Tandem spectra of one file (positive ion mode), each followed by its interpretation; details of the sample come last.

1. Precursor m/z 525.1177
(121.0286 m/z, 9) (C7H5O2+), (255.0647 m/z, 3) (C15H11O4+), (256.0734 m/z, 4) (C15H12O4+•), (278.0573 m/z, 4) (C17H10O4+•), (306.0520 m/z, 5) (C18H10O5+•), (319.0600 m/z, 3) (C19H11O5+), (348.0627 m/z, 7) (C20H12O6+•), (373.0702 m/z, 4) (C22H13O6+), (374.0406 m/z, 4), (390.0726 m/z, 5) (C22H14O7+•), (392.0524 m/z, 6) (C21H12O8+•), (401.0649 m/z, 5) (C23H13O7+), (494.0989 m/z, 6) (C29H18O8+•), (525.1177 m/z, 100) (C30H21O9+ (precursor))
-> C30H21O9+; most likely C30H20O9 as [M+H]+. No structure assigned. CE 27.5.

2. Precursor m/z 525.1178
(121.0286 m/z, 9) (C7H5O2+), (256.0728 m/z, 3) (C15H12O4+•), (278.0577 m/z, 3) (C17H10O4+•), (290.0570 m/z, 3) (C18H10O4+•), (306.0518 m/z, 5) (C18H10O5+•), (318.0521 m/z, 4) (C19H10O5+•), (319.0604 m/z, 3) (C19H11O5+), (348.0627 m/z, 7) (C20H12O6+•), (373.0705 m/z, 3) (C22H13O6+), (374.0413 m/z, 5), (390.0724 m/z, 5), (392.0526 m/z, 6) (C21H12O8+•), (510.0944 m/z, 2) (C29H18O9+•), (525.1177 m/z, 100) (C30H21O9+ (precursor))
-> C30H21O9+; most likely C30H20O9 as [M+H]+. No structure assigned. CE 27.5.

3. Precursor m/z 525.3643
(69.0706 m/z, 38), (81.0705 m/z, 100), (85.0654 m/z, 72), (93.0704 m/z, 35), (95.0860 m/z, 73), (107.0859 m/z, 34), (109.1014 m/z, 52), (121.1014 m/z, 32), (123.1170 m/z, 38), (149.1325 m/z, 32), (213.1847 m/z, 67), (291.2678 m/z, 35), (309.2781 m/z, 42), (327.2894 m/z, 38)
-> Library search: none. Formula candidates: C26H53O10+ (86% of fragment height); C27H49N4O6+ (96% of fragment height). Fragments with one fitting formula: 149.1325 C11H17+, 123.1170 C9H15+, 121.1014 C9H13+, 109.1014 C8H13+, 107.0859 C8H11+, 95.0860 C7H11+, 93.0704 C7H9+, 85.0654 C5H9O+, 81.0705 C6H9+, 69.0706 C5H9+. CE 27.5.

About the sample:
Study organism: Lespedeza thunbergii subsp. Formosa
Mass spectrometer: Q Exactive
Study: Reference metabolome of Lespedeza thunbergii subsp. Formosa, several tissues, redundant spectra removed
